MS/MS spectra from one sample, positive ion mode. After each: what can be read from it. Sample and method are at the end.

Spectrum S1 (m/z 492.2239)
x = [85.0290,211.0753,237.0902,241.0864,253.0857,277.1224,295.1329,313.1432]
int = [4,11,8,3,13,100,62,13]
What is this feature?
C25H34NO9+; most likely C25H30O9 as [M+NH4]+. No structure assigned. Some main peaks are unassigned, so the spectrum may be mixed. RT 277 s.

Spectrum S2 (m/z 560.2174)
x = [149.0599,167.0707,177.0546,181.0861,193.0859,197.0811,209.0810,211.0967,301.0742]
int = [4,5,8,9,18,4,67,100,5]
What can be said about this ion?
Best ion formula, uncertain: C25H38NO11S+. This ion alone may not settle the call. Estimated probability 0.82. RT 293 s.
Annotated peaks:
  167.0707 = C9H11O3+
  177.0546 = C10H9O3+
  181.0861 = C10H13O3+
  193.0859 = C11H13O3+
  197.0811 = C10H13O4+
  209.0810 = C11H13O4+
  211.0967 = C11H15O4+
  301.0742 = C13H17O6S+

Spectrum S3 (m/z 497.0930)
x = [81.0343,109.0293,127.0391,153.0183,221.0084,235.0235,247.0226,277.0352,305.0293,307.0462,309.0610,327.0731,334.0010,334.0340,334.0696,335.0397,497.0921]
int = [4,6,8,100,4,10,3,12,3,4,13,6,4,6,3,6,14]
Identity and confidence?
Tentatively 3,4-di-O-galloylquinic acid, O=C(OC1CC(O)(C(=O)O)CC(O)C1OC(=O)c1cc(O)c(O)c(O)c1)c1cc(O)c(O)c(O)c1 or a related isomer (C21H20O14, [M+H]+). Estimated probability 0.61. RT 138 s.
Annotated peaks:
  109.0293 = C6H5O2+
  127.0391 = C6H7O3+
  153.0183 = C7H5O4+
  235.0235 = C11H7O6+
  277.0352 = C13H9O7+
  309.0610 = C14H13O8+
  327.0731 = C14H15O9+
  335.0397 = C15H11O9+
  497.0921 = C21H21O14+ (precursor)

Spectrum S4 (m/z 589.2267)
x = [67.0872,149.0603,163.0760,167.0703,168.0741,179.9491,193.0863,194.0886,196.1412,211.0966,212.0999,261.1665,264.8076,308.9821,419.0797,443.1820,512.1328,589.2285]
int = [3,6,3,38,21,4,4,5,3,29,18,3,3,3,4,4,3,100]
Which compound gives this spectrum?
C28H38NaO12+; most likely C28H38O12 as [M+Na]+. No structure assigned. This ion alone may not settle the call. Estimated probability 0.78. RT 267 s.
Annotated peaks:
  149.0603 = C9H9O2+
  163.0760 = C10H11O2+
  167.0703 = C9H11O3+
  193.0863 = C11H13O3+
  211.0966 = C11H15O4+
  589.2285 = C28H38NaO12+ (precursor)

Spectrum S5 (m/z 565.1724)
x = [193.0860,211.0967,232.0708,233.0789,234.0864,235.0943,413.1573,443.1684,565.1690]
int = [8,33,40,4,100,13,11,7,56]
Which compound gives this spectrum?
C25H34NaO11S+; most likely C25H34O11S as [M+Na]+. No structure assigned. Estimated probability 0.76. RT 293 s.
Annotated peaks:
  193.0860 = C11H13O3+
  211.0967 = C11H15O4+
  232.0708 = C11H13NaO4+•
  234.0864 = C11H15NaO4+•
  235.0943 = C11H16NaO4+
  413.1573 = C21H26NaO7+
  565.1690 = C25H34NaO11S+ (precursor)

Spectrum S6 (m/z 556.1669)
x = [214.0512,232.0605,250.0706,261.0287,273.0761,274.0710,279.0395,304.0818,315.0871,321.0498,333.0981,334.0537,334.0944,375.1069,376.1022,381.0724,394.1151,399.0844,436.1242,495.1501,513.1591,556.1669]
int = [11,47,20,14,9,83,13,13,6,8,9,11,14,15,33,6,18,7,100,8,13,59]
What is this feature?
C24H30NO14+; most likely C24H29NO14 as [M+H]+. No structure assigned. Estimated probability 0.85. RT 110 s.
Annotated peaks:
  214.0512 = C12H8NO3+
  232.0605 = C12H10NO4+
  250.0706 = C12H12NO5+
  273.0761 = C15H13O5+
  274.0710 = C14H12NO5+
  304.0818 = C15H14NO6+
  315.0871 = C17H15O6+
  333.0981 = C17H17O7+
  334.0537 = C12H14O11+•
  375.1069 = C19H19O8+
  376.1022 = C18H18NO8+
  394.1151 = C18H20NO9+
  436.1242 = C20H22NO10+
  495.1501 = C23H27O12+ (CH3NO2 lost)
  513.1591 = C23H29O13+ (HNCO lost)
  556.1669 = C24H30NO14+ (precursor)

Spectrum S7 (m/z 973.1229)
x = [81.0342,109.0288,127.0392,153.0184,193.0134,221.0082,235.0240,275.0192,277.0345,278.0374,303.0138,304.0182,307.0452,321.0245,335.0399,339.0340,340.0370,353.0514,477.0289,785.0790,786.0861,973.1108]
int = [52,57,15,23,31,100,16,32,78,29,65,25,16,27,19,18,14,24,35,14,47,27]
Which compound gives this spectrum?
By mass alone: 127.0392 C6H7O3+, 109.0288 C6H5O2+, 81.0342 C5H5O+. RT 254 s.

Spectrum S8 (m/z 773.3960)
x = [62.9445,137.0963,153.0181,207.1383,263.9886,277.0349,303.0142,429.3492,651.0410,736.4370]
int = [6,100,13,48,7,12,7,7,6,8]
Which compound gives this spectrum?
Best ion formula, uncertain: C38H61O16+. This ion alone may not settle the call. Estimated probability 0.58. RT 247 s.
Annotated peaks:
  137.0963 = C9H13O+
  153.0181 = C7H5O4+
  207.1383 = C13H19O2+
  277.0349 = C13H9O7+

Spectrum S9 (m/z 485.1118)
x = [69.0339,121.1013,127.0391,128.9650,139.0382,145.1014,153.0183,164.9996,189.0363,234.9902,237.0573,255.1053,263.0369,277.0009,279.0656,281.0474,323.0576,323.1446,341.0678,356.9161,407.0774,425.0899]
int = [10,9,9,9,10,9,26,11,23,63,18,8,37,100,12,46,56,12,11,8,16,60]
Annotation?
Mass differences fit C2H4O2 to 425.0899, C6H10O5 to 323.0576. By mass alone: 145.1014 C11H13+, 127.0391 C6H7O3+, 121.1013 C9H13+, 69.0339 C4H5O+. RT 287 s.

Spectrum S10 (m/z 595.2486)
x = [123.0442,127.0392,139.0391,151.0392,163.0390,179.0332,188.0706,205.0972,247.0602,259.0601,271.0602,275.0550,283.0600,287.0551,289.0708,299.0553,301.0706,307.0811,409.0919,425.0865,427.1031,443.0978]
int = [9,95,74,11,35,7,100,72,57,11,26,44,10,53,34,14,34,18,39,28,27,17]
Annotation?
By mass alone: 139.0391 C7H7O3+, 127.0392 C6H7O3+, 123.0442 C7H7O2+. RT 198 s.

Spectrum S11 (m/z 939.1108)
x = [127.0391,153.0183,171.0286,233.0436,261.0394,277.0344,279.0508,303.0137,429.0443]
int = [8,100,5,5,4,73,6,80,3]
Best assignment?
C41H31O26+; most likely C41H30O26 as [M+H]+. No structure assigned. Estimated probability 0.96. RT 251 s.
Ranked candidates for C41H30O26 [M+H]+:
  Tellimagrandin II, O=C(OC1OC2COC(=O)c3cc(O)c(O)c(O)c3-c3c(cc(O)c(O)c3O)C(=O)OC2C(OC(=O)c2cc(O)c(O)c(O)c2)C1OC(=O)c1cc(O)c(O)c(O)c1)c1cc(O)c(O)c(O)c1 (0.24)
  O=C(OCC1OC(OC(=O)c2cc(O)c(O)c(O)c2)C2OC(=O)c3cc(O)c(O)c(O)c3-c3c(cc(O)c(O)c3O)C(=O)OC2C1OC(=O)c1cc(O)c(O)c(O)c1)c1cc(O)c(O)c(O)c1 (0.03)
  none of these (0.73)
Annotated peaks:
  127.0391 = C6H7O3+
  153.0183 = C7H5O4+
  171.0286 = C7H7O5+
  233.0436 = C12H9O5+
  261.0394 = C13H9O6+
  277.0344 = C13H9O7+
  279.0508 = C13H11O7+

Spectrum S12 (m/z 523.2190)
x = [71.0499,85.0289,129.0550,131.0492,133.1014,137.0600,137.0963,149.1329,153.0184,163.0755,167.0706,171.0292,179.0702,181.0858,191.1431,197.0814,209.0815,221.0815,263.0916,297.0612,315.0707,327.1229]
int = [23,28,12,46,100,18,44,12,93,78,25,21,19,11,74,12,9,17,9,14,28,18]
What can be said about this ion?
C26H35O11+; most likely C26H34O11 as [M+H]+. No structure assigned. Estimated probability 0.74. RT 287 s.
Ranked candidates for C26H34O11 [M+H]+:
  CC1=CC(=O)CC(C)(C)C1C=CC(C)OC1OC(COC(=O)c2cc(O)c(O)c(O)c2)C(O)C(O)C1O (0.12)
  none of these (0.88)
Annotated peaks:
  71.0499 = C4H7O+
  85.0289 = C4H5O2+
  129.0550 = C6H9O3+
  131.0492 = C9H7O+
  133.1014 = C10H13+
  137.0600 = C8H9O2+
  137.0963 = C9H13O+
  149.1329 = C11H17+
  153.0184 = C7H5O4+
  163.0755 = C10H11O2+
  167.0706 = C9H11O3+
  171.0292 = C7H7O5+
  179.0702 = C10H11O3+
  181.0858 = C10H13O3+
  191.1431 = C13H19O+
  197.0814 = C10H13O4+
  209.0815 = C11H13O4+
  221.0815 = C12H13O4+
  263.0916 = C14H15O5+
  297.0612 = C13H13O8+
  315.0707 = C13H15O9+
  327.1229 = C19H19O5+

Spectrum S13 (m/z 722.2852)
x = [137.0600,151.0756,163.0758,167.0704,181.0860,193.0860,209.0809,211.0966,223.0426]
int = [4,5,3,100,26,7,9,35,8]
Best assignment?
Formula candidates: C31H48NO18+ (100% of fragment height). Top candidate: [M+NH4]+ of C31H44O18. Assuming C31H48NO18+: assigned ions: 211.0966 C11H15O4+, 209.0809 C11H13O4+, 193.0860 C11H13O3+, 181.0860 C10H13O3+, 167.0704 C9H11O3+, 151.0756 C9H11O2+, 137.0600 C8H9O2+. RT 282 s.

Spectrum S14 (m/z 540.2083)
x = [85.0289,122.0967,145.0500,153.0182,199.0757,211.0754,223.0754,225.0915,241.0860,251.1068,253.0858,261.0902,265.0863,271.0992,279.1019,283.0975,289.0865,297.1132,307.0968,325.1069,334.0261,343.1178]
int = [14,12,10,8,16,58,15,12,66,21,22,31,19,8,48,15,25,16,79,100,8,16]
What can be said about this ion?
C25H34NO12+; most likely C25H30O12 as [M+NH4]+. No structure assigned. Estimated probability 0.97. RT 123 s.
Annotated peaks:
  85.0289 = C4H5O2+
  145.0500 = C6H9O4+
  153.0182 = C7H5O4+
  199.0757 = C13H11O2+
  211.0754 = C14H11O2+
  223.0754 = C15H11O2+
  225.0915 = C15H13O2+
  241.0860 = C15H13O3+
  251.1068 = C17H15O2+
  253.0858 = C16H13O3+
  261.0902 = C18H13O2+
  265.0863 = C17H13O3+
  279.1019 = C18H15O3+
  283.0975 = C17H15O4+
  289.0865 = C19H13O3+
  297.1132 = C18H17O4+
  343.1178 = C19H19O6+

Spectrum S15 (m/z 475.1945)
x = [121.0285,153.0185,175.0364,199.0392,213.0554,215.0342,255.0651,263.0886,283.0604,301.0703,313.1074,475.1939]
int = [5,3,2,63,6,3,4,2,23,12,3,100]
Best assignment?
Best ion formula, uncertain: C25H31O9+. A better scan would help confirm this. Estimated probability 0.75. RT 251 s.
Ranked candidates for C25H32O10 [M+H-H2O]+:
  Massonianoside B, COc1cc(C2Oc3c(O)cc(CCCO)cc3C2CO)ccc1OC1OC(C)C(O)C(O)C1O (0.14)
  none of these (0.86)
Annotated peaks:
  121.0285 = C7H5O2+
  153.0185 = C7H5O4+
  199.0392 = C12H7O3+
  213.0554 = C13H9O3+
  215.0342 = C12H7O4+
  255.0651 = C15H11O4+
  283.0604 = C16H11O5+
  301.0703 = C16H13O6+
  313.1074 = C18H17O5+
  475.1939 = C25H31O9+ (precursor)

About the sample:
Organism: Carpinus betulus
Mass spectrometer: Orbitrap Fusion
Study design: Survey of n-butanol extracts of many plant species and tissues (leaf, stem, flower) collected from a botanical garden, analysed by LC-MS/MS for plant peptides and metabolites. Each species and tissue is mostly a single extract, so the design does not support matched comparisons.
This injection: setting: botanical garden, adult live plants; material: flower
Data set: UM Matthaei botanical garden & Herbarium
